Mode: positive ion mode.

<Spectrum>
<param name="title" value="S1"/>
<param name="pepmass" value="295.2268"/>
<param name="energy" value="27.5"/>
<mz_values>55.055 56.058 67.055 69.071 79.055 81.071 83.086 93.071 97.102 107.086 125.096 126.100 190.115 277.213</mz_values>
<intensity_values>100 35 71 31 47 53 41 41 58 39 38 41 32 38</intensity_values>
<ion>"C4H7+" "" "C5H7+" "C5H9+" "C6H7+" "C6H9+" "C6H11+" "C7H9+" "C7H13+" "C8H11+" "C8H13O+" "" "" ""</ion>
</Spectrum>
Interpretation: Likely formula C18H30O3 ([M+H]+, ion C18H31O3+). (p = 0.71).

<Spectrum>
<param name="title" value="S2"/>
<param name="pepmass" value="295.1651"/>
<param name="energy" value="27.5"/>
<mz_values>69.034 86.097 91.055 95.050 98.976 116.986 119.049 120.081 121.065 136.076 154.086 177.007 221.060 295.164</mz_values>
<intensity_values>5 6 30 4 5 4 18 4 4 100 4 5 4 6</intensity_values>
<ion>"C4H5O+" "C5H12N+" "C7H7+" "" "" "" "C8H7O+" "" "" "C8H10NO+" "" "" "" "C15H23N2O4+ precursor"</ion>
</Spectrum>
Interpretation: Likely H-Tyr-Leu-OH, CC(C)CC(NC(=O)C(N)Cc1ccc(O)cc1)C(=O)O or a close isomer (C15H22N2O4, [M+H]+). Class: Carboxylic acids and derivatives. (p = 0.89).
Ranked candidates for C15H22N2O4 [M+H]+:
  H-Tyr-Leu-OH, CC(C)CC(NC(=O)C(N)Cc1ccc(O)cc1)C(=O)O (38%)
  H-Tyr-Ile-OH, CCC(C)C(NC(=O)C(N)Cc1ccc(O)cc1)C(=O)O (9%)
  other (53%)

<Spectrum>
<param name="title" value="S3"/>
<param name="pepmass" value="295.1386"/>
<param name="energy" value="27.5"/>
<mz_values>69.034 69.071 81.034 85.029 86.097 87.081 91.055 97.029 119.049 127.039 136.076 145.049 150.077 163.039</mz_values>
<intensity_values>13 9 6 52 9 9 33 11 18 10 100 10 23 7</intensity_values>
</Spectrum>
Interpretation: Fragments with one fitting formula: 150.077 C6H8N5+, 136.076 C8H10NO+, 97.029 C5H5O2+, 91.055 C7H7+, 87.081 C5H11O+, 86.097 C5H12N+, 85.029 C4H5O2+, 81.034 C5H5O+. Formula: undetermined. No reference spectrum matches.

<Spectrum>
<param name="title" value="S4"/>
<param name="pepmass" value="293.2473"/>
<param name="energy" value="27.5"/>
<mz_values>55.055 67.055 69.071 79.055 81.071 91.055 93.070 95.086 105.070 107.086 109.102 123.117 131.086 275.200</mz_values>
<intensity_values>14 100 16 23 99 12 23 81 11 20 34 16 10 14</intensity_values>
<ion>"C4H7+" "C5H7+" "C5H9+" "C6H7+" "C6H9+" "C7H7+" "C7H9+" "C7H11+" "C8H9+" "C8H11+" "C8H13+" "C9H15+" "C10H11+" ""</ion>
</Spectrum>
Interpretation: Tentatively the lipid FA 18:3 methyl ester (C19H32O2, [M+H]+). (p = 0.59).

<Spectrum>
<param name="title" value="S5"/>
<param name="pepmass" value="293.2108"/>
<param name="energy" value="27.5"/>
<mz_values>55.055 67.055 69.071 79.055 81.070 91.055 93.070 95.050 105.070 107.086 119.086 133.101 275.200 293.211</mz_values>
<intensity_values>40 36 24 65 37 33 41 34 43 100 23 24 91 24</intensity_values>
<ion>"C4H7+" "C5H7+" "C5H9+" "C6H7+" "C6H9+" "C7H7+" "C7H9+" "C6H7O+" "C8H9+" "C8H11+" "C9H11+" "C10H13+" "C18H27O2+ loss of H2O" "C18H29O3+ precursor"</ion>
</Spectrum>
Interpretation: Tentatively the lipid FA 18:4;O (C18H28O3, [M+H]+). (p = 0.70).

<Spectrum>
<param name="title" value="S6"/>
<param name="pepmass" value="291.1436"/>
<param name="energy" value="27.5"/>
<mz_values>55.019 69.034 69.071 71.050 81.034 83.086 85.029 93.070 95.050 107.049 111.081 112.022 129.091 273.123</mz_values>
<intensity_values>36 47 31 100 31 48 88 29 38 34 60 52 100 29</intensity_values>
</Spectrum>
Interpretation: Neutral losses: C6H10O5 to 129.091, C6H12O6 to 111.081. Fragments with one fitting formula: 129.091 C7H13O2+, 111.081 C7H11O+, 107.049 C7H7O+, 95.050 C6H7O+, 93.070 C7H9+, 83.086 C6H11+. Formula: undetermined. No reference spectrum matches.

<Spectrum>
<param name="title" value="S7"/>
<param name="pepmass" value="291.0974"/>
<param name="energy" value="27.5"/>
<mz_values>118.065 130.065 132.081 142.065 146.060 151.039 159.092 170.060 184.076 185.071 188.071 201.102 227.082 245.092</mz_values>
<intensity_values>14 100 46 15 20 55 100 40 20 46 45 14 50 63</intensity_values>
<ion>"C8H8N+" "C9H8N+" "C9H10N+" "C10H8N+" "C9H8NO+" "C8H7O3+" "C10H11N2+" "C11H8NO+" "C12H10NO+" "C11H9N2O+" "C11H10NO2+" "C12H13N2O+ loss of C2H2O4" "C13H11N2O2+ loss of CH2O2 + H2O" "C13H13N2O3+ loss of CH2O2"</ion>
</Spectrum>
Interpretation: [M+H]+ of C14H14N2O5; best candidate, uncertain: Malonyltryptophan, O=C(O)CC(=O)NC(Cc1c[nH]c2ccccc12)C(=O)O. Class: Carboxylic acids and derivatives. (p = 0.67).
Ranked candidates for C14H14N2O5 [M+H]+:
  Malonyltryptophan, O=C(O)CC(=O)NC(Cc1c[nH]c2ccccc12)C(=O)O (67%)
  other (33%)

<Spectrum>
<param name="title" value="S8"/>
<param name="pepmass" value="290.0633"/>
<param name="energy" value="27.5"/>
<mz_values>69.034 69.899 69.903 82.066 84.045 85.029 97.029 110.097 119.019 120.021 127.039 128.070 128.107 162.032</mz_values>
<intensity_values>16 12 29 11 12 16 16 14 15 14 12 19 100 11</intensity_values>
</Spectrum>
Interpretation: Fragments with one fitting formula: 128.070 C6H10NO2+, 97.029 C5H5O2+, 85.029 C4H5O2+, 82.066 C5H8N+. Formula candidates: C7H17NO9P+ (62% of fragment height); C9H17KNO7+ (62% of fragment height). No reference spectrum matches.

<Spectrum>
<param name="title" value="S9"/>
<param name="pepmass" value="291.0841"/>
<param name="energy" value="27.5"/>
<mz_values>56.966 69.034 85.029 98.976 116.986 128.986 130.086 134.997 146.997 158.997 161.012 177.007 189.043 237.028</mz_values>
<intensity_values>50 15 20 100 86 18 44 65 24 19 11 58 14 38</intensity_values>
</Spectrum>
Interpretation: Likely calcium adduct ion: CaC7H20N2O6Na+. (p = 0.57).

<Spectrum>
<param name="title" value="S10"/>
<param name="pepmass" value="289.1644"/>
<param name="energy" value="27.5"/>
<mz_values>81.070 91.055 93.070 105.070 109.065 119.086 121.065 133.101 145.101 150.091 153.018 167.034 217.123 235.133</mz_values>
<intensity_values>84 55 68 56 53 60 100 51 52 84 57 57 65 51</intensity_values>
<ion>"C6H9+" "C7H7+" "C7H9+" "C8H9+" "C7H9O+" "C9H11+" "C8H9O+" "C10H13+" "C11H13+" "" "C7H5O4+" "" "C14H17O2+ loss of H8O4" "C14H19O3+ loss of 3 H2O"</ion>
</Spectrum>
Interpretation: Likely formula C14H24O6 ([M+H]+, ion C14H25O6+). (p = 0.89).
Ranked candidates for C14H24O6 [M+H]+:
  3,10-dihydroxy-4,9-dimethyldodec-6-enedioic acid, CC(CC=CCC(C)C(O)CC(=O)O)C(O)CC(=O)O (38%)
  other (62%)

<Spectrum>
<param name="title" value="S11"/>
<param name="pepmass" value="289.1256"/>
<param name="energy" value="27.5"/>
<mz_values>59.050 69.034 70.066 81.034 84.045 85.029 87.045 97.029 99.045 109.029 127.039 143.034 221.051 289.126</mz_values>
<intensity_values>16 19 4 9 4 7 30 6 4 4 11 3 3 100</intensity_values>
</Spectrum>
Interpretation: Fragments with one fitting formula: 109.029 C6H5O2+, 99.045 C5H7O2+. Formula: undetermined. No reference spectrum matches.

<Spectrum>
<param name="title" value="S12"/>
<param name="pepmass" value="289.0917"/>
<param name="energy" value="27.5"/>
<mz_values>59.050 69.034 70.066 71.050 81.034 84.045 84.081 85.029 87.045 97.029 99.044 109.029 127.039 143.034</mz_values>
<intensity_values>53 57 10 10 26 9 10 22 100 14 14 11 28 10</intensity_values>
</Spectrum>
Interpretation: Neutral losses: C6H10O5 to 127.039, C6H12O6 to 109.029. Fragments with one fitting formula: 143.034 C6H7O4+, 127.039 C6H7O3+, 109.029 C6H5O2+, 99.044 C5H7O2+, 97.029 C5H5O2+, 87.045 C4H7O2+, 85.029 C4H5O2+, 84.081 C5H10N+, 84.045 C4H6NO+. Formula: undetermined. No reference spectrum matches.

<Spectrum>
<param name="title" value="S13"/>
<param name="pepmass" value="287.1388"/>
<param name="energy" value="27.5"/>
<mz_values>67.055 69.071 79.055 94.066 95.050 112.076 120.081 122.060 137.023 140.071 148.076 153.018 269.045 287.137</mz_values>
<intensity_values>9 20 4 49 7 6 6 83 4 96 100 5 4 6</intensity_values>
<ion>"C5H7+" "C5H9+" "" "C6H8N+" "C6H7O+" "C6H10NO+" "C8H10N+" "C7H8NO+" "" "C7H10NO2+" "C9H10NO+" "" "" "C16H19N2O3+ precursor"</ion>
</Spectrum>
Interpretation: Likely formula C16H18N2O3 ([M+H]+, ion C16H19N2O3+). (p = 0.74).

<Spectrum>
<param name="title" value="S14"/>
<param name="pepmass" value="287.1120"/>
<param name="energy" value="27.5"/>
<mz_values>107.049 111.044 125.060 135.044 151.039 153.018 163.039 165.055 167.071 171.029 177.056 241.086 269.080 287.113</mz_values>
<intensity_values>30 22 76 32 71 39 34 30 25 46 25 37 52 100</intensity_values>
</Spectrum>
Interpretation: Neutral losses: C6H10O5 to 125.060, C6H12O6 to 107.049. Fragments with one fitting formula: 167.071 C9H11O3+, 125.060 C7H9O2+, 111.044 C6H7O2+, 107.049 C7H7O+. Formula: undetermined. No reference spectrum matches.

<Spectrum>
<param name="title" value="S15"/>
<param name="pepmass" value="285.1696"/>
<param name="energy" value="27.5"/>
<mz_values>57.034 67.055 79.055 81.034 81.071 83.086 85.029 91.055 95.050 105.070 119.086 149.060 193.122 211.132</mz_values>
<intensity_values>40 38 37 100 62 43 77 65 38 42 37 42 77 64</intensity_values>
<ion>"C3H5O+" "C5H7+" "C6H7+" "C5H5O+" "C6H9+" "C6H11+" "C4H5O2+" "C7H7+" "C6H7O+" "C8H9+" "C9H11+" "C9H9O2+" "C12H17O2+ loss of C3H8O3" "C12H19O3+ loss of C3H6O2"</ion>
</Spectrum>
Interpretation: Likely formula C15H24O5 ([M+H]+, ion C15H25O5+). Class: Fatty Acyls. (p = 0.73).
Ranked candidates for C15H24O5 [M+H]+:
  O=C(CCCCCCCc1ccco1)OCC(O)CO (in silico) (11%)
  CCC=CCC1C(=O)CCC1CC(=O)OCC(O)CO (10%)
  other (79%)

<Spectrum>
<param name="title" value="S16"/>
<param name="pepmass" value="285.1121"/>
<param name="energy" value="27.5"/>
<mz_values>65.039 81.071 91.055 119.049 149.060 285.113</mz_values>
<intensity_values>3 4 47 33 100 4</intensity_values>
<ion>"" "C6H9+" "C7H7+" "C8H7O+" "C9H9O2+" "C17H17O4+ precursor"</ion>
</Spectrum>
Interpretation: Likely formula C17H16O4 ([M+H]+, ion C17H17O4+). (p = 0.83).

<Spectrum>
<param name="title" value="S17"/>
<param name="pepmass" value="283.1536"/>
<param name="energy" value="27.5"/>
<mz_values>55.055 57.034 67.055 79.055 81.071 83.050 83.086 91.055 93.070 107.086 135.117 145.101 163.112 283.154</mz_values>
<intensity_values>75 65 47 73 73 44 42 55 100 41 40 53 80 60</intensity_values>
<ion>"C4H7+" "C3H5O+" "C5H7+" "C6H7+" "C6H9+" "C5H7O+" "C6H11+" "C7H7+" "C7H9+" "C8H11+" "C10H15+" "C11H13+" "C11H15O+" "C15H23O5+ precursor"</ion>
</Spectrum>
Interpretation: Likely formula C15H22O5 ([M+H]+, ion C15H23O5+). (p = 0.81).

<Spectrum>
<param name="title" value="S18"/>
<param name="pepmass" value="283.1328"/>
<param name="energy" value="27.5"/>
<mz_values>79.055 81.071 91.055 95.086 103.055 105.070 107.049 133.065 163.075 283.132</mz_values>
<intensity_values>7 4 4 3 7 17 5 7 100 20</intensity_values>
<ion>"C6H7+" "" "C7H7+" "" "C8H7+" "C8H9+" "C7H7O+" "C9H9O+" "C10H11O2+" "C18H19O3+ precursor"</ion>
</Spectrum>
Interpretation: Likely formula C18H18O3 ([M+H]+, ion C18H19O3+). (p = 0.84).

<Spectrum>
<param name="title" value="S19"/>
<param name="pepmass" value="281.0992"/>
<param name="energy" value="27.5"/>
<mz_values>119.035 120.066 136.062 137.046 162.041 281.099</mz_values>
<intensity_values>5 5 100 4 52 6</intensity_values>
<ion>"C5H3N4+" "C4H10NO3+" "C5H6N5+" "C5H5N4O+" "C6H4N5O+" "C10H13N6O4+ precursor"</ion>
</Spectrum>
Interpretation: [M+H]+ of C10H12N6O4; best candidate, uncertain: 3-hydroxy-2-(7H-purin-6-ylcarbamoylamino)butanoic acid, CC(O)C(NC(=O)Nc1ncnc2nc[nH]c12)C(=O)O. (p = 0.66).
Ranked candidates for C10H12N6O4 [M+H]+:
  3-hydroxy-2-(7H-purin-6-ylcarbamoylamino)butanoic acid, CC(O)C(NC(=O)Nc1ncnc2nc[nH]c12)C(=O)O (66%)
  other (34%)

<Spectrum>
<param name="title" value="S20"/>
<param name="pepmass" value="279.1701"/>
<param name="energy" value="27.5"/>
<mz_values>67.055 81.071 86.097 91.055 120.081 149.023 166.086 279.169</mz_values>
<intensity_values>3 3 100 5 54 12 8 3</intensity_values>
<ion>"" "" "C5H12N+" "C7H7+" "C8H10N+" "C8H5O3+" "C9H12NO2+" "C15H23N2O3+ precursor"</ion>
</Spectrum>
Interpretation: [M+H]+ of C15H22N2O3; a weak lead is H-Ile-Phe, CCC(C)C(N)C(=O)NC(Cc1ccccc1)C(=O)O or something close to it. Class: Carboxylic acids and derivatives. (p = 0.62).
Ranked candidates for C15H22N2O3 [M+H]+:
  H-Leu-Phe-OH, CC(C)CC(N)C(=O)NC(Cc1ccccc1)C(=O)O (12%)
  H-Phe-Leu-OH, CC(C)CC(NC(=O)C(N)Cc1ccccc1)C(=O)O (6%)
  H-Ile-Phe, CCC(C)C(N)C(=O)NC(Cc1ccccc1)C(=O)O (5%)
  Phenylalanylisoleucine, CCC(C)C(NC(=O)C(N)Cc1ccccc1)C(=O)O (3%)
  other (74%)

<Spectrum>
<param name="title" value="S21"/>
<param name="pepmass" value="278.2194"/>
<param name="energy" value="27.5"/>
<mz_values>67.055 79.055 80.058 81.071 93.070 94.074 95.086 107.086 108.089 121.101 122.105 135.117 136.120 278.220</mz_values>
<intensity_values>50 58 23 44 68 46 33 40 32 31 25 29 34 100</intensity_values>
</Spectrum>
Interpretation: Fragments with one fitting formula: 95.086 C7H11+. Formula: undetermined. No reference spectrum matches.

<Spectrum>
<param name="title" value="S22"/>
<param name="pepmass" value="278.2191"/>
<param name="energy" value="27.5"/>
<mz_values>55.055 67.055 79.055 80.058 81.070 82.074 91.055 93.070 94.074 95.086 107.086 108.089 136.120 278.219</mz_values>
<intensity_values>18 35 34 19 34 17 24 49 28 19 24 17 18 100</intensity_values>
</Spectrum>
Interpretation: Fragments with one fitting formula: 95.086 C7H11+, 81.070 C6H9+. Formula: undetermined. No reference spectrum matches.

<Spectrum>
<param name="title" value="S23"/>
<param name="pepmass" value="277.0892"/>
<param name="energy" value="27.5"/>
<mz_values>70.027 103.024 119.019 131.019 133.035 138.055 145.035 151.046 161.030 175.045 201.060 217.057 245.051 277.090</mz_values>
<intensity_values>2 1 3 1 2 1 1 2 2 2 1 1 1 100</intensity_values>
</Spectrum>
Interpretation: Fragments with one fitting formula: 138.055 C7H8NO2+. Formula: undetermined. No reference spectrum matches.

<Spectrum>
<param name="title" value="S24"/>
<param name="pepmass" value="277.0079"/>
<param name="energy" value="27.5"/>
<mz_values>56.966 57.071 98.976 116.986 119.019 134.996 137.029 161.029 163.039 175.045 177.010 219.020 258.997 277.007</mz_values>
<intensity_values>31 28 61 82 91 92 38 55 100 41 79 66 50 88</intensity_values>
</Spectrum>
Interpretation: Neutral losses: H2O to 258.997. Formula: undetermined. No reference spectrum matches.

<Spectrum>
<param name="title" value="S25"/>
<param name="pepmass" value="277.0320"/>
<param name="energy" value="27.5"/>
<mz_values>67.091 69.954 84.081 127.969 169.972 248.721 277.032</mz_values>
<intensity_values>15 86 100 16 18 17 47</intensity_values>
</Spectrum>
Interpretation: Likely inorganic or metal-containing ion. (p = 0.65).

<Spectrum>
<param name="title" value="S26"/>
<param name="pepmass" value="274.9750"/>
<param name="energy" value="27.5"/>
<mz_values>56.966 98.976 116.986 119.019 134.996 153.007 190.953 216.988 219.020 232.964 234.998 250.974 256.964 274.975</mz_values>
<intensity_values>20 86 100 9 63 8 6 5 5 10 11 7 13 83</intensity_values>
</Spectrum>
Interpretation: Likely inorganic or metal-containing ion. (p = 0.80).

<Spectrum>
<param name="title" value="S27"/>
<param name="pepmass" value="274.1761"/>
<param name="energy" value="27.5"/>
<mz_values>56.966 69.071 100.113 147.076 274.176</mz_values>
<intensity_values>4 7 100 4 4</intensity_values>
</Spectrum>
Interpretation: Fragments with one fitting formula: 100.113 C6H14N+. Formula candidates: C12H24N3O4+ (55% of fragment height). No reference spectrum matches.

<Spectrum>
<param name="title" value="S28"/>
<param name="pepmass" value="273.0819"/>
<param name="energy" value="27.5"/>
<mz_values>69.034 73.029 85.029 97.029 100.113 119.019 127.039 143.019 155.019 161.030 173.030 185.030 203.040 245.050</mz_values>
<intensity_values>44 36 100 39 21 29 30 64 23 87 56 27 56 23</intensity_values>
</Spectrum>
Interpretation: Neutral losses: C2H4 to 245.050. Formula: undetermined. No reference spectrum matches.

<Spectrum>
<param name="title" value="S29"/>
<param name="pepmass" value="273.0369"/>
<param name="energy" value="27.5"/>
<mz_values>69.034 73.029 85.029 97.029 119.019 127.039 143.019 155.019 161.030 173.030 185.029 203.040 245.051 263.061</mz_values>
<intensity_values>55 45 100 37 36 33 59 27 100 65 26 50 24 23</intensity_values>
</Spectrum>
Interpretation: Fragments with one fitting formula: 127.039 C6H7O3+, 97.029 C5H5O2+, 85.029 C4H5O2+. Formula: undetermined. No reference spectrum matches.

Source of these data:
Source given for the study: Morus alba
Acquired on: Q Exactive
Dataset: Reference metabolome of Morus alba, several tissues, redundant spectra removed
